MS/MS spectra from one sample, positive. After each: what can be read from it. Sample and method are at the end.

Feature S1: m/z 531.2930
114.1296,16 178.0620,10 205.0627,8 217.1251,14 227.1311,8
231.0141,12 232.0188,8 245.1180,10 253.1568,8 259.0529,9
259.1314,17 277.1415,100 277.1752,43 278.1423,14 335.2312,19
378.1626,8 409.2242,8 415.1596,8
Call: Composition C28H44NaO8+; not identified further. A better scan would help confirm this. RT = 3.9 min

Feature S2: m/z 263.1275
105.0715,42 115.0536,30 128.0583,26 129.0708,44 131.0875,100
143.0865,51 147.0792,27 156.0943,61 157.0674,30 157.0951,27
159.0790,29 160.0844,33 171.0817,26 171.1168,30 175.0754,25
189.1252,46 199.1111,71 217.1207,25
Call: Neutral losses: CH2O2 + H2O to 199.1111. Composition C15H19O4+; not identified further. A better scan would help confirm this. RT = 4.2 min

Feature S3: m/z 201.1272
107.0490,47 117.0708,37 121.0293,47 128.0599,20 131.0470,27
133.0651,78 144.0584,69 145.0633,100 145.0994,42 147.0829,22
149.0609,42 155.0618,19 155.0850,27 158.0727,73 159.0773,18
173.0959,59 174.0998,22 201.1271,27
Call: Neutral losses: C2H4 to 173.0959, C2H6O to 155.0850, C5H8 to 133.0651. Composition C14H17O+; not identified further. RT = 5.3 min

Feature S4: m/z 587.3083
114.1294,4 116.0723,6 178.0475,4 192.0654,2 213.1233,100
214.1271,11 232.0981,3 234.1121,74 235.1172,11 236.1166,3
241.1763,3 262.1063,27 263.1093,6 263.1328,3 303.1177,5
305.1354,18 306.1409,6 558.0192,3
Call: Best ion formula, uncertain: C30H43N4O8+. Another ion of the same compound would help confirm this. RT = 4.0 min

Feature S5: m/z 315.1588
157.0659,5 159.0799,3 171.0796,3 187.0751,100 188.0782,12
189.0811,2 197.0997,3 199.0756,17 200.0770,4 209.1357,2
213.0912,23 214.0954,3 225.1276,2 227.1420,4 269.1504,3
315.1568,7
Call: Tentatively CC(=O)c1ccc2c(c1)C(=O)CC1C(C)(C(=O)O)CCCC21C (C19H22O4, [M+H]+). Likely class: Prenol lipids. RT = 4.6 min.
Ranked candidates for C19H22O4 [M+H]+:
CC(=O)c1ccc2c(c1)C(=O)CC1C(C)(C(=O)O)CCCC21C (60%)
something else (40%)

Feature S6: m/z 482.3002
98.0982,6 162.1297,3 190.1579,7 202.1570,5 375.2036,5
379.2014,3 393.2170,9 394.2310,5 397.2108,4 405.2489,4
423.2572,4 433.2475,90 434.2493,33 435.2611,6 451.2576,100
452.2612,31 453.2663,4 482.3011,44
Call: Neutral losses: CH5N to 451.2576. Best ion formula, uncertain: C28H40N3O4+. RT = 4.0 min.
Ranked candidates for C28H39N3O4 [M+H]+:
Citrinadin B, CNC12CN3C(C)CCCC3CC1(O)C(C)(C)C1(C2)C(=O)Nc2c(C(=O)C3OC3(C)C)cccc21 (34%)
something else (66%)

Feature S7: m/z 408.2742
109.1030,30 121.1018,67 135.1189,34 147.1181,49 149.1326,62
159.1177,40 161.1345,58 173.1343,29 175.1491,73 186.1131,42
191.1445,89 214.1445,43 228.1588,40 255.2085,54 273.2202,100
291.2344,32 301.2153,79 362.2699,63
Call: Neutral losses: CH2O2 to 362.2699. Likely formula C23H37NO5 ([M+H]+, ion C23H38NO5+). RT = 5.0 min

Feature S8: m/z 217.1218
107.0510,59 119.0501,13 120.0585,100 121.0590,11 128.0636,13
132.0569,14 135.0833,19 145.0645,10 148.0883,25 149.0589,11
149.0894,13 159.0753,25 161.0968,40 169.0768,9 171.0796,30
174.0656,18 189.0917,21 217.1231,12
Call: Neutral losses: C2H4 to 189.0917, C2H6O to 171.0796, C5H8 to 149.0589. Best ion formula, uncertain: C14H17O2+. Much of the strong signal is not assigned to this ion. RT = 5.3 min

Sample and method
Source: Trachymyrmex septentrionalis fungus garden with fungus
MS platform: maXis
This injection: extract: dichloromethane-methanol 2:1; strain: JKS1884; method: C18 reverse phase, ESI positive, maXis Q-TOF; material: fungus garden
Project: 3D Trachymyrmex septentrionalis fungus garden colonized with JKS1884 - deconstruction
